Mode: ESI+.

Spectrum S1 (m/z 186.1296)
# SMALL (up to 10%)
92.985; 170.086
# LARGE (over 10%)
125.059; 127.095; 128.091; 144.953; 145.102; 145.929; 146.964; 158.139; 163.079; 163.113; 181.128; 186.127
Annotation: By mass alone: 145.102 C11H13+. No formula scored well. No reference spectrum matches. Observed at 165 s.

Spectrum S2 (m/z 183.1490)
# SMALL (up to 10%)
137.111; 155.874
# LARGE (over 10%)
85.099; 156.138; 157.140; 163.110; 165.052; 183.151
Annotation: Losses from the precursor: HCN to 156.138. Formula candidates: C10H19N2O+ (score 0.13, explains 36%). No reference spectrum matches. Observed at 191 s.

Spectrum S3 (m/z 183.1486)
# SMALL (up to 10%)
80.972; 97.969; 100.076 [C5H10NO+ loss of C5H9N]; 115.074; 125.059; 131.972; 142.939; 157.142; 165.094
# LARGE (over 10%)
156.137 [C9H18NO+ loss of HCN]; 183.149 [C10H19N2O+ (precursor)]
Annotation: Ion C10H19N2O+, likely [M+H]+ of C10H18N2O; structure open. A better scan would help confirm this. Observed at 192 s.

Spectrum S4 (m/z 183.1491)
# SMALL (up to 10%)
97.045; 98.982; 141.955; 143.089; 157.137; 159.970; 160.968; 165.088; 165.125; 167.079
# LARGE (over 10%)
156.139 [C9H18NO+ loss of HCN]; 161.099; 183.150 [C10H19N2O+ (precursor)]
Annotation: Ion C10H19N2O+, likely [M+H]+ of C10H18N2O; structure open. Observed at 198 s.

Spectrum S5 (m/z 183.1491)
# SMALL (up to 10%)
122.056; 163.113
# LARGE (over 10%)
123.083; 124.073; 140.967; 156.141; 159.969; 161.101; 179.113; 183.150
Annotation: Tentative composition C10H19N2O+. Much of the strong signal is not assigned to this ion. Observed at 199 s.

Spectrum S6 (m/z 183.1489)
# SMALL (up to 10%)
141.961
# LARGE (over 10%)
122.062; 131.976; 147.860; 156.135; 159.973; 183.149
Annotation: The ion is C10H19N2O+. A better scan would help confirm this. Observed at 208 s.

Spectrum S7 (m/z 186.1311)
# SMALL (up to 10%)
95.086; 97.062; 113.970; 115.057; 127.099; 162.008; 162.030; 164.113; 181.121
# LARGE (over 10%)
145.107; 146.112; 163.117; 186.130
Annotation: By mass alone: 95.086 C7H11+. No formula scored well. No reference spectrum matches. Observed at 209 s.

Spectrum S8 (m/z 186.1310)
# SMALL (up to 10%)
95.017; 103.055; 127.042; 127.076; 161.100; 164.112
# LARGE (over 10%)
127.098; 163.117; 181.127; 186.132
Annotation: No formula scored well. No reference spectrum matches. Observed at 211 s.

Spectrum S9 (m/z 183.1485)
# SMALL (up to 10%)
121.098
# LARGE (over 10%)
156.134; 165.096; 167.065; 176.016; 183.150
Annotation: The ion is C10H19N2O+. A better scan would help confirm this. Observed at 213 s.

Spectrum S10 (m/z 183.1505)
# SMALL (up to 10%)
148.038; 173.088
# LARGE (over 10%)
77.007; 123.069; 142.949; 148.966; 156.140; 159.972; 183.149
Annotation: The ion is C10H19N2O+. A better scan would help confirm this. Observed at 216 s.

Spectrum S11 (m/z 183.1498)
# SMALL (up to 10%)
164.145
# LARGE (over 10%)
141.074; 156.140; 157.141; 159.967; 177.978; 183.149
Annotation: The ion is C10H19N2O+. A better scan would help confirm this. Observed at 219 s.

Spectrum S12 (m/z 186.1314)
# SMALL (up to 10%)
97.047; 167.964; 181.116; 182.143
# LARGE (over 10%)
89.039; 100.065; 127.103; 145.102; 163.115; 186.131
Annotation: No formula scored well. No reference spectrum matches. Observed at 219 s.

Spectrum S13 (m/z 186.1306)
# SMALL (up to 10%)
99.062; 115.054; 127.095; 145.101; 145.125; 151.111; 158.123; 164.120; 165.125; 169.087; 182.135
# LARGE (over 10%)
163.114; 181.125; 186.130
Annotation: No formula scored well. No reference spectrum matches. Observed at 230 s.

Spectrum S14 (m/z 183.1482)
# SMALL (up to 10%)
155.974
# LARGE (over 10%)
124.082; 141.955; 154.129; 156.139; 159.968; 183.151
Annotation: Formula candidates: C10H19N2O+ (score 0.21, explains 37%). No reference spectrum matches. Observed at 234 s.

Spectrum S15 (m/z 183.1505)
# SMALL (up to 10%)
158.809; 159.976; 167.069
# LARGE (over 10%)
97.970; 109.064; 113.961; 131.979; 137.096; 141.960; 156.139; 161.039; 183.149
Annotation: The ion is C10H19N2O+. A better scan would help confirm this. Observed at 236 s.

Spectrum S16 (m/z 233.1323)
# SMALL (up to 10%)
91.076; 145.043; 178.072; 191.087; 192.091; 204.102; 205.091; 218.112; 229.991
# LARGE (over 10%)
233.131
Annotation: Tentative composition C18H17+. A better scan would help confirm this. Observed at 244 s.

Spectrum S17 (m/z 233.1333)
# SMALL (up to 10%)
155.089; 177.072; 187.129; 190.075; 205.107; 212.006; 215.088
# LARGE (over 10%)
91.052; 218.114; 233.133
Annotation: The ion is C18H17+. A better scan would help confirm this. Observed at 246 s.

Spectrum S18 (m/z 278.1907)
# SMALL (up to 10%)
91.057; 105.070 [C8H9+]; 117.069 [C9H9+]; 149.022; 155.085 [C12H11+]; 178.078; 179.086 [C14H11+ loss of C6H13N]; 191.084 [C15H11+ loss of C5H13N]; 193.090; 193.105; 203.082; 204.091; 205.078; 207.118 [C16H15+ loss of C4H9N]; 218.107; 234.138
# LARGE (over 10%)
233.132 [C18H17+ loss of C2H7N]; 278.189 [C20H24N+ (precursor)]
Annotation: Tentative composition C20H24N+. A better scan would help confirm this. Observed at 247 s.

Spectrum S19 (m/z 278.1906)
# SMALL (up to 10%)
91.050; 149.024; 151.018; 179.092; 180.088; 189.062; 190.846; 191.082; 193.103; 205.096; 207.115; 213.931; 217.102; 218.109; 234.130; 251.071
# LARGE (over 10%)
233.132 [C18H17+ loss of C2H7N]; 278.190 [C20H24N+ (precursor)]
Annotation: The ion is C20H24N+. A better scan would help confirm this. Observed at 248 s.

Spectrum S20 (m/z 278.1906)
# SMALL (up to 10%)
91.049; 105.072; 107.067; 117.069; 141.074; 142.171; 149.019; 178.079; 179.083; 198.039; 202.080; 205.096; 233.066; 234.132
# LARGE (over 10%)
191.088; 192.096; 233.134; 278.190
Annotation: The ion is C20H24N+. Observed at 249 s.

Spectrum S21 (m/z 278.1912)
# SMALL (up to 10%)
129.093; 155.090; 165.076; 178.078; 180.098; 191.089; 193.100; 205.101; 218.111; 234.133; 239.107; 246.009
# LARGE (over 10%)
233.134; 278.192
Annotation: The ion is C20H24N+. A better scan would help confirm this. Observed at 250 s.

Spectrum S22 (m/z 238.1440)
# SMALL (up to 10%)
109.105; 162.051; 193.027; 196.140; 203.019; 221.116 [C13H17O3+ loss of NH3]
# LARGE (over 10%)
178.121 [C11H16NO+ loss of C2H4O2]; 238.143 [C13H20NO3+ (precursor)]
Annotation: Tentative composition C13H20NO3+. Observed at 265 s.

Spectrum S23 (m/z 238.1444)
# SMALL (up to 10%)
109.103; 163.075 [C10H11O2+ loss of C3H9NO]; 179.131
# LARGE (over 10%)
178.122 [C11H16NO+ loss of C2H4O2]; 238.142 [C13H20NO3+ (precursor)]
Annotation: Tentative composition C13H20NO3+. Observed at 268 s.

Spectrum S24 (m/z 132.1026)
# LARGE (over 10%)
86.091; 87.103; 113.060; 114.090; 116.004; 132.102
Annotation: Tentative composition C6H14NO2+. Observed at 303 s.

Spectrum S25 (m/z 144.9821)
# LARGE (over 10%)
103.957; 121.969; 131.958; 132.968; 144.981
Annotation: Likely inorganic or metal-containing ion. Observed at 310 s.

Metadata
Species: Homo sapiens
Acquired on: maXis
Sample: a blank or control run
Material: facial skin swab
Project: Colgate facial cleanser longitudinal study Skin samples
